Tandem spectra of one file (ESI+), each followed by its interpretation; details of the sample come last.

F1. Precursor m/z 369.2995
81.070 : 33 C6H9+, 83.086 : 21 C6H11+, 93.070 : 20 C7H9+, 95.086 : 39 C7H11+, 97.102 : 19 C7H13+, 107.086 : 22 C8H11+, 109.101 : 31 C8H13+, 121.101 : 30 C9H13+, 135.117 : 24 C10H15+, 149.132 : 21 C11H17+, 161.132 : 18 C12H17+, 305.247 : 25, 319.263 : 100, 337.273 : 29
Call: Ion formula C22H41O4+; adduct and structure open. Likely class: Fatty Acyls. RT = 659 s

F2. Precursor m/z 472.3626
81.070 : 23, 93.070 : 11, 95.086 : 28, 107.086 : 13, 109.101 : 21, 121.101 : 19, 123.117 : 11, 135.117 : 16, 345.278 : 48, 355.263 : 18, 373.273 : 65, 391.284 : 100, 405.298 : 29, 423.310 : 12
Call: C26H50NO6+; most likely C26H46O6 as [M+NH4]+. No structure assigned. RT = 657 s

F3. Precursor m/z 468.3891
85.102 : 16 C6H13+, 87.045 : 3, 89.060 : 100, 97.102 : 4, 111.117 : 3, 117.091 : 3, 133.086 : 51, 177.112 : 14, 195.123 : 2, 239.149 : 2, 257.247 : 8 C16H33O2+, 283.175 : 12, 301.273 : 3, 451.363 : 16
Call: C24H54NO7+; most likely C24H50O7 as [M+NH4]+. No structure assigned. Likely class: Organooxygen compounds. RT = 651 s.
Ranked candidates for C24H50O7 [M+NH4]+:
Hexaethylene glycol monododecyl ether, CCCCCCCCCCCCOCCOCCOCCOCCOCCOCCO, p=38%
CCCCCCCCCCC(C)OCCOCCOCCOCCOCCOCCO (in silico), p=5%
not listed, p=57%

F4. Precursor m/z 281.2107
81.070 : 19 C6H9+, 95.086 : 15 C7H11+, 109.101 : 15 C8H13+, 119.086 : 13 C9H11+, 121.101 : 13 C9H13+, 123.117 : 12 C9H15+, 133.101 : 29, 147.117 : 38 C11H15+, 193.122 : 14 C12H17O2+, 203.179 : 66 C15H23+, 213.164 : 13 C16H21+, 221.190 : 26 C15H25O+, 231.174 : 28 C16H23O+, 249.185 : 100
Call: Ion formula C17H29O3+; adduct and structure open. RT = 625 s

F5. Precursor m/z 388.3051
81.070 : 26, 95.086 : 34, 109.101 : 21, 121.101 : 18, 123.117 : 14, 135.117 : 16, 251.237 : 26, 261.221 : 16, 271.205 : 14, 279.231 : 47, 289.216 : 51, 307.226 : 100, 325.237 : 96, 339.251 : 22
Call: C21H42NO5+; most likely C21H38O5 as [M+NH4]+. No structure assigned. RT = 657 s

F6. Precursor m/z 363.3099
81.070 : 4, 85.102 : 17 C6H13+, 89.060 : 100, 95.050 : 4 C6H7O+, 95.086 : 5 C7H11+, 97.102 : 4 C7H13+, 107.071 : 5 C4H11O3+, 109.102 : 4 C8H13+, 133.086 : 34, 151.096 : 6 C6H15O4+, 153.070 : 4, 177.112 : 6, 195.123 : 18 C8H19O5+, 251.047 : 56
Call: [M+H]+ of C20H42O5; a weak lead is 3,6,9,12-Tetraoxatetracosan-1-ol, CCCCCCCCCCCCOCCOCCOCCOCCO or something close to it. RT = 654 s.
Ranked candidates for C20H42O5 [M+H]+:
3,6,9,12-Tetraoxatetracosan-1-ol, CCCCCCCCCCCCOCCOCCOCCOCCO, p=67%
2-[2-[2-[2-(3-methylundecoxy)ethoxy]ethoxy]ethoxy]ethanol, CCCCCCCCC(C)CCOCCOCCOCCOCCO, p=4%
not listed, p=29%

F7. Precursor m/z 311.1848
95.086 : 3, 111.044 : 7 C6H7O2+, 153.055 : 10 C8H9O3+, 181.049 : 5 C9H9O4+, 181.122 : 4, 191.106 : 5 C12H15O2+, 209.117 : 100 C12H17O3+, 223.205 : 3, 237.112 : 78 C13H17O4+, 255.122 : 14 C13H19O5+, 279.195 : 3, 293.174 : 6, 297.206 : 2, 311.185 : 5 C17H27O5+ (precursor)
Call: C17H27O5+; most likely C17H26O5 as [M+H]+. No structure assigned. RT = 641 s

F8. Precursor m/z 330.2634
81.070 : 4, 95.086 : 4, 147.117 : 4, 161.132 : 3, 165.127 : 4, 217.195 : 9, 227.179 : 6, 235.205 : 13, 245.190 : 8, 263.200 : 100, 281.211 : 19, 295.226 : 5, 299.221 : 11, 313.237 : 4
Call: C18H36NO4+; most likely C18H32O4 as [M+NH4]+. No structure assigned. RT = 633 s

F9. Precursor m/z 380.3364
85.102 : 15 C6H13+, 89.060 : 100, 97.102 : 3, 107.070 : 5 C4H11O3+, 111.117 : 2, 133.086 : 43, 151.096 : 6 C6H15O4+, 177.112 : 9, 195.122 : 34 C8H19O5+, 257.247 : 4, 363.310 : 31
Call: Likely 3,6,9,12-Tetraoxatetracosan-1-ol, CCCCCCCCCCCCOCCOCCOCCOCCO or a close isomer (C20H42O5, [M+NH4]+). Likely class: Organooxygen compounds. RT = 652 s.
Ranked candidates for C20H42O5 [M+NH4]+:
3,6,9,12-Tetraoxatetracosan-1-ol, CCCCCCCCCCCCOCCOCCOCCOCCO, p=83%
2-[2-[2-[2-(3-methylundecoxy)ethoxy]ethoxy]ethoxy]ethanol, CCCCCCCCC(C)CCOCCOCCOCCOCCO, p=6%
not listed, p=11%

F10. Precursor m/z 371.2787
81.070 : 100 C6H9+, 83.086 : 24 C6H11+, 95.086 : 97 C7H11+, 109.101 : 66 C8H13+, 121.101 : 42 C9H13+, 123.117 : 38 C9H15+, 135.117 : 33 C10H15+, 147.117 : 27 C11H15+, 161.132 : 27 C12H17+, 243.211 : 30 C18H27+, 261.221 : 37 C18H29O+, 289.216 : 35, 293.247 : 27 C19H33O2+, 321.278 : 52
Call: C21H39O5+; most likely C21H38O5 as [M+H]+. No structure assigned. Likely class: Fatty Acyls. RT = 649 s

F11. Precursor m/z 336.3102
85.102 : 16 C6H13+, 89.060 : 100, 97.102 : 2, 107.071 : 4 C4H11O3+, 133.086 : 31, 151.096 : 68 C6H15O4+, 257.247 : 2, 319.284 : 19
Call: Likely Triethylene Glycol Monododecyl Ether, CCCCCCCCCCCCOCCOCCOCCO or a close isomer (C18H38O4, [M+NH4]+). RT = 653 s.
Ranked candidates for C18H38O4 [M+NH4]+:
Triethylene Glycol Monododecyl Ether, CCCCCCCCCCCCOCCOCCOCCO, p=72%
2-[2-[2-(10-methylundecoxy)ethoxy]ethoxy]ethanol, CC(C)CCCCCCCCCOCCOCCOCCO, p=6%
2-[2-[2-(3-methylundecoxy)ethoxy]ethoxy]ethanol, CCCCCCCCC(C)CCOCCOCCOCCO, p=5%
2-[2-[2-(9-methylundecoxy)ethoxy]ethoxy]ethanol, CCC(C)CCCCCCCCOCCOCCOCCO, p=4%
2-[2-[2-(5-methylundecoxy)ethoxy]ethoxy]ethanol, CCCCCCC(C)CCCCOCCOCCOCCO, p=3%
not listed, p=10%

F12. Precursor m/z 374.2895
81.071 : 27, 95.086 : 34 C7H11+, 109.101 : 24 C8H13+, 111.044 : 17 C6H7O2+, 121.101 : 23 C9H13+, 123.117 : 14 C9H15+, 135.117 : 19 C10H15+, 237.221 : 21 C16H29O+, 265.216 : 35 C17H29O2+, 275.200 : 36 C18H27O2+, 279.232 : 16 C18H31O2+, 293.211 : 83 C18H29O3+, 311.221 : 100, 325.236 : 19
Call: C20H40NO5+; most likely C20H36O5 as [M+NH4]+. No structure assigned. RT = 653 s

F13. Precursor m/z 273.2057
81.070 : 41 C6H9+, 83.086 : 27 C6H11+, 93.070 : 18 C7H9+, 95.086 : 34 C7H11+, 97.065 : 15 C6H9O+, 97.101 : 22 C7H13+, 107.086 : 37 C8H11+, 121.101 : 28 C9H13+, 131.085 : 13 C10H11+, 163.148 : 100 C12H19+, 173.132 : 48 C13H17+, 181.158 : 54 C12H21O+, 191.143 : 13 C13H19O+, 259.190 : 88
Call: C15H29O4+; most likely C15H28O4 as [M+H]+. No structure assigned. RT = 638 s.
Ranked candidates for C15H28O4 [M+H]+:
Dimethyl brassylate, COC(=O)CCCCCCCCCCCC(=O)OC, p=15%
not listed, p=85%

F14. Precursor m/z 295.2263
81.070 : 18 C6H9+, 95.086 : 23 C7H11+, 107.086 : 12 C8H11+, 109.101 : 17 C8H13+, 115.039 : 43 C5H7O3+, 119.086 : 12 C9H11+, 121.101 : 12 C9H13+, 133.101 : 18, 147.117 : 12 C11H15+, 165.127 : 13 C11H17O+, 207.102 : 24, 249.221 : 30 C17H29O+, 263.201 : 27 C17H27O2+, 277.216 : 100
Call: Ion formula C18H31O3+; adduct and structure open. RT = 644 s

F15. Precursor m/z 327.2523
81.069 : 16 C6H9+, 95.085 : 21, 109.101 : 16 C8H13+, 121.101 : 14 C9H13+, 133.101 : 14, 147.117 : 13 C11H15+, 161.132 : 13 C12H17+, 231.211 : 20 C17H27+, 249.221 : 23 C17H29O+, 259.205 : 15 C18H27O+, 263.200 : 18, 277.216 : 100, 295.226 : 18, 327.251 : 35 C19H35O4+ (precursor)
Call: C19H35O4+; most likely C19H34O4 as [M+H]+. No structure assigned. RT = 641 s

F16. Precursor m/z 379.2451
81.070 : 14 C6H9+, 85.102 : 16 C6H13+, 87.045 : 9 C4H7O2+, 95.086 : 17 C7H11+, 97.102 : 10 C7H13+, 107.086 : 10 C8H11+, 109.102 : 13 C8H13+, 121.101 : 12 C9H13+, 135.117 : 9 C10H15+, 149.023 : 24, 221.044 : 12, 319.263 : 9, 347.258 : 31, 379.245 : 100 C20H36NaO5+ (precursor)
Call: C20H36NaO5+; most likely C20H36O5 as [M+Na]+. No structure assigned. This ion alone may not settle the call. RT = 652 s

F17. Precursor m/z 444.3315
81.070 : 46 C6H9+, 95.086 : 51 C7H11+, 107.086 : 23 C8H11+, 109.101 : 38 C8H13+, 121.101 : 33 C9H13+, 123.117 : 21 C9H15+, 135.117 : 32 C10H15+, 149.132 : 26 C11H17+, 317.247 : 95, 345.242 : 41, 349.273 : 28, 363.253 : 100, 377.268 : 35, 395.280 : 24 C23H39O5+
Call: C24H46NO6+; most likely C24H42O6 as [M+NH4]+. No structure assigned. RT = 637 s

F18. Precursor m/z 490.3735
86.097 : 4, 104.107 : 100 C5H14NO+, 132.102 : 20 C6H14NO2+, 490.374 : 80 C26H52NO7+ (precursor)
Call: Likely LDGCC 16:0, CCCCCCCCCCCCCCCC(=O)OCC(O)COC(OCC[N+](C)(C)C)C(=O)[O-] or a close isomer (C26H51NO7, [M+H]+). RT = 634 s.
Ranked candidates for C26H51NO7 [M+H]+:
LDGCC 16:0, CCCCCCCCCCCCCCCC(=O)OCC(O)COC(OCC[N+](C)(C)C)C(=O)[O-], p=84%
not listed, p=16%

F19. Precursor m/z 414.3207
85.102 : 20 C6H13+, 89.060 : 51, 93.070 : 12 C7H9+, 121.065 : 77 C8H9O+, 133.086 : 28, 165.091 : 49 C10H13O2+, 209.117 : 13 C12H17O3+, 271.154 : 100 C14H23O5+, 291.232 : 8, 319.263 : 8, 329.247 : 9, 347.258 : 29, 365.269 : 9, 397.295 : 10
Call: C23H44NO5+; most likely C23H40O5 as [M+NH4]+. No structure assigned. RT = 641 s.
Ranked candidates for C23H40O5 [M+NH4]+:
CCCCCCC(C)(C)c1ccc(OCCOCCOCCOCCO)cc1, p=30%
not listed, p=70%

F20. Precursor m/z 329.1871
81.070 : 2, 85.102 : 7 C6H13+, 95.086 : 3, 109.101 : 2, 127.016 : 2, 129.018 : 17, 139.003 : 6, 157.013 : 6, 185.081 : 3, 187.112 : 2, 203.047 : 100 C8H12O4P+, 273.148 : 2, 279.222 : 3, 329.184 : 18
Call: Ion formula probably C17H30O4P+. RT = 645 s.
Ranked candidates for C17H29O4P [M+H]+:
CCCCCCCCCc1ccc(OP(=O)(OC)OC)cc1 (in silico), p=15%
not listed, p=85%

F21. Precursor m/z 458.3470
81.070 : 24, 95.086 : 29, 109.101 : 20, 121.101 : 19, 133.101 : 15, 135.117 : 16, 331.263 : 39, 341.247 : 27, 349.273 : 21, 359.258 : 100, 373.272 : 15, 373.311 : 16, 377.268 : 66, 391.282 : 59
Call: C25H48NO6+; most likely C25H44O6 as [M+NH4]+. No structure assigned. RT = 656 s

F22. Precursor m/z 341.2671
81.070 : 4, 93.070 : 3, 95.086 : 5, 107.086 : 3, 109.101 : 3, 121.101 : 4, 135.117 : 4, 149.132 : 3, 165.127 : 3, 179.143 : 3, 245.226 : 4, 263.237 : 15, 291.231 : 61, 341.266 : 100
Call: By mass alone: 135.117 C10H15+, 121.101 C9H13+, 109.101 C8H13+, 107.086 C8H11+, 95.086 C7H11+, 93.070 C7H9+, 81.070 C6H9+. RT = 653 s

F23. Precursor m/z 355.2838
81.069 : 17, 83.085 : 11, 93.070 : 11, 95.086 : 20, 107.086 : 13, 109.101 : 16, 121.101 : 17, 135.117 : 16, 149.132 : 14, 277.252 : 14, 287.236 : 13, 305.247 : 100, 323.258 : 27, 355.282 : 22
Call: Ion formula C21H39O4+; adduct and structure open. RT = 654 s

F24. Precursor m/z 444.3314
81.070 : 58 C6H9+, 83.086 : 28 C6H11+, 95.086 : 73 C7H11+, 109.101 : 55 C8H13+, 121.101 : 40 C9H13+, 123.117 : 37 C9H15+, 135.117 : 34 C10H15+, 317.248 : 42 C21H33O2+, 345.242 : 100, 349.310 : 31 C23H41O2+, 359.295 : 34, 363.253 : 34, 377.268 : 55, 377.306 : 27
Call: C24H46NO6+; most likely C24H42O6 as [M+NH4]+. No structure assigned. RT = 657 s

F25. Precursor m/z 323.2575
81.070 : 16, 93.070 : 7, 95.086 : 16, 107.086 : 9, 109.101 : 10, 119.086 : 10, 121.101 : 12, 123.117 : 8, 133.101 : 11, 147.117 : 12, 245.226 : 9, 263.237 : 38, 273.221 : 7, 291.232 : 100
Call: Ion formula C20H35O3+; adduct and structure open. RT = 659 s

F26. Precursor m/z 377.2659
81.070 : 9 C6H9+, 83.086 : 5 C6H11+, 85.102 : 7 C6H13+, 89.060 : 24, 95.086 : 10 C7H11+, 109.102 : 7 C8H13+, 121.065 : 5 C8H9O+, 121.101 : 6 C9H13+, 133.086 : 10, 195.122 : 8, 317.247 : 6, 327.232 : 5, 345.242 : 12, 377.266 : 100 C21H38NaO4+ (precursor)
Call: Tentatively the lipid FA 20:2;O2 methyl ester (C21H38O4, [M+Na]+). This ion alone may not settle the call. RT = 662 s

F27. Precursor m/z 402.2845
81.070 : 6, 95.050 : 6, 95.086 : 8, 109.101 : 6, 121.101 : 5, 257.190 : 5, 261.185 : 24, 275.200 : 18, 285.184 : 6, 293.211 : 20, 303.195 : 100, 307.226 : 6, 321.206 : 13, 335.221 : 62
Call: C21H40NO6+; most likely C21H36O6 as [M+NH4]+. No structure assigned. RT = 627 s

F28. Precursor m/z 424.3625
85.102 : 16 C6H13+, 89.060 : 100, 97.102 : 4, 111.117 : 3, 117.091 : 2, 133.086 : 51, 151.097 : 4 C6H15O4+, 177.112 : 9, 195.122 : 3, 239.149 : 18 C10H23O6+, 257.247 : 5, 301.274 : 2, 407.336 : 22
Call: Likely Laureth-5, CCCCCCCCCCCCOCCOCCOCCOCCOCCO or a close isomer (C22H46O6, [M+NH4]+). Likely class: Organooxygen compounds. RT = 652 s.
Ranked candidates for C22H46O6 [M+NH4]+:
Laureth-5, CCCCCCCCCCCCOCCOCCOCCOCCOCCO, p=82%
not listed, p=18%

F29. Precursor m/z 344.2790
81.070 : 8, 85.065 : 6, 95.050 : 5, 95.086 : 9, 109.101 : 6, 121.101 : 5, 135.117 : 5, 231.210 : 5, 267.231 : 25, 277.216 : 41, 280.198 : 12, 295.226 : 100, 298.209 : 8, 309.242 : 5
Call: Ion formula C19H38NO4+; adduct and structure open. RT = 635 s

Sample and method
Source given for the study: environmental samples
MS platform: Q Exactive
This injection: material: seawater extracted on PPL resin; dose: 0 ng; treatment: xenobiotic mix spike; storage ph: 2; setting: coastal seawater pier; time: 20 h
Dataset: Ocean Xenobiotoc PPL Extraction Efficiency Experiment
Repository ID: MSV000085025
